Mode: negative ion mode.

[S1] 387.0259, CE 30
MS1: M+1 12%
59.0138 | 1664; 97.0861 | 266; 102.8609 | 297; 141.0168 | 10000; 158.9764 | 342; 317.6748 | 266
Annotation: Probably not a sample metabolite as such: salt cluster ion, C10H15O10Na4-. Observed at 24.6 min.

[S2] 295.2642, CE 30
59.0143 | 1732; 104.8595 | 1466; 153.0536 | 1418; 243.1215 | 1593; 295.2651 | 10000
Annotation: Ion formula probably C19H35O2-. This scan alone may not settle the call. The spectrum may be mixed. Observed at 24.6 min.

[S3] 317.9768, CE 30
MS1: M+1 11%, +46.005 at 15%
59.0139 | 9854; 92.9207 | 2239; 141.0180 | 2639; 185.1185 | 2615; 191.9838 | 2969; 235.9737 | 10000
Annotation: Probably not a sample metabolite as such: salt cluster ion, C6H11NO8PNaK-. This scan alone may not settle the call. Observed at 24.6 min.

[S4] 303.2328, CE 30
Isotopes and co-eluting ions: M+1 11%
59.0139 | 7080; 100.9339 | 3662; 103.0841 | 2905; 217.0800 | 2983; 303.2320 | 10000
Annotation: Ion formula C20H31O2-; adduct and structure open. This scan alone may not settle the call. Observed at 24.6 min.

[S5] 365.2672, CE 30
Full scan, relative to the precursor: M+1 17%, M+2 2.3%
59.0138 | 894 (C2H3O2-); 61.9883 | 421; 118.9695 | 1002; 119.9469 | 1447; 143.9916 | 237; 283.2643 | 10000 (C18H35O2-); 306.9684 | 366; 365.2667 | 1498 (precursor)
Annotation: Ion formula probably C20H38NaO4-. Another ion of the same compound would help confirm this. Observed at 24.6 min.

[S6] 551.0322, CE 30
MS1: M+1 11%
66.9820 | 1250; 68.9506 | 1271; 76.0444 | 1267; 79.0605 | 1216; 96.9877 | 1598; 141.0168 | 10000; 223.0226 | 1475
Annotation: Probably not a sample metabolite as such: salt cluster ion, C14H21O14Na6-. This scan alone may not settle the call. Observed at 24.6 min.

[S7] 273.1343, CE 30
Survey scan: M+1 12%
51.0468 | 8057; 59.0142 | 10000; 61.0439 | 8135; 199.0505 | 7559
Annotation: Ion formula probably C13H21O6-. This scan alone may not settle the call. Much of the strong signal is not assigned to this ion. Observed at 24.6 min.

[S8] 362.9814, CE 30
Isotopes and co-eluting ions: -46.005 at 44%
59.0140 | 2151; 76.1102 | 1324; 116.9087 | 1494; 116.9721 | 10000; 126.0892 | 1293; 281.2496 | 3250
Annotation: Probably not a sample metabolite as such: salt cluster ion, C8H12O8ClNa4-. Observed at 24.6 min.

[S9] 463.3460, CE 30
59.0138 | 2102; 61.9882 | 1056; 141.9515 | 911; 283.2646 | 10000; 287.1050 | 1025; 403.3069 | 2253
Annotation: Tentative formulas, best first: C25H51O5S- (51% of fragment height). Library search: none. The spectrum may be mixed. Observed at 24.6 min.

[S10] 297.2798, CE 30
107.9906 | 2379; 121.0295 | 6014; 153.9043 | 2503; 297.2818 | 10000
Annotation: Ion formula C19H37O2-; adduct and structure open. The spectrum may be mixed. Observed at 24.6 min.

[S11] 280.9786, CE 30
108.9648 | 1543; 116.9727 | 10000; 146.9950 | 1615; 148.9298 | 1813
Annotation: Likely inorganic or metal-containing ion. The spectrum may be mixed. Observed at 24.6 min.

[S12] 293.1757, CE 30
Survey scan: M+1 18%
59.0138 | 810 (C2H3O2-); 61.9883 | 2234; 166.0619 | 1290; 192.1154 | 1340 (C12H16O2-•); 193.1598 | 10000 (C13H21O-); 208.0727 | 2202; 221.1547 | 1226 (C14H21O2-); 236.1051 | 1313 (C13H16O4-•); 249.1846 | 5322; 293.1769 | 6787 (precursor)
Annotation: Ion formula C17H25O4-; adduct and structure open. This scan alone may not settle the call. Observed at 24.6 min.

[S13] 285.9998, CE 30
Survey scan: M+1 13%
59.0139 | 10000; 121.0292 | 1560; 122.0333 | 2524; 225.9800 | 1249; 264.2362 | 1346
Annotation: Losses from the precursor: C2H4O2 to 225.9800. Tentative formulas, best first: C7H10Cl2N3O5- (86% of fragment height). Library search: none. Observed at 24.6 min.

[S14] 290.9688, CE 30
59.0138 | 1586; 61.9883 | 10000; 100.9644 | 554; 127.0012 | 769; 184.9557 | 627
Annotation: Tentative formulas, best first: C8H5Cl2N4O4- (87% of fragment height). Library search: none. Observed at 24.6 min.

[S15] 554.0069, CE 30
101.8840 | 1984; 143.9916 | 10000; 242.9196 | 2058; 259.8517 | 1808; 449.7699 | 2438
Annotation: Likely inorganic or metal-containing ion. Observed at 24.6 min.

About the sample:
Species: Caenorhabditis elegans
Instrument: Thermo Orbitrap ID-X Tribrid
Run details: material: whole worms (day 1 adults); medium: NGM plates with OP50, 51 mM NaCl; time: day 1 adult; method: negative mode lipidomics, C18; genotype: osm-8(dr170) mutant; sample source: C.Elegans tissue
Dataset: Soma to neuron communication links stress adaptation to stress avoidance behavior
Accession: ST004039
